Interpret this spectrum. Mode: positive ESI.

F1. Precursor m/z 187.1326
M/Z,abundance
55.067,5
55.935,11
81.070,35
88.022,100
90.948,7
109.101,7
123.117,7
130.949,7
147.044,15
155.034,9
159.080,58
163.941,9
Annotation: Ion C10H19O3+, likely [M+H]+ of C10H18O3; structure open. RT 2.0 min.

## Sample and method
MS platform: Q Exactive
Preparation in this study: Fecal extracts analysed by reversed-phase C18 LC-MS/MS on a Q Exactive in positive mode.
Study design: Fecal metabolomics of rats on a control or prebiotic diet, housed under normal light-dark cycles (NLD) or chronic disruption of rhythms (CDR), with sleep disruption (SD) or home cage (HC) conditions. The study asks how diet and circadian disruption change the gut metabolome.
This injection: run type: medium control
Data set: ONR Primary - Rat - fecal
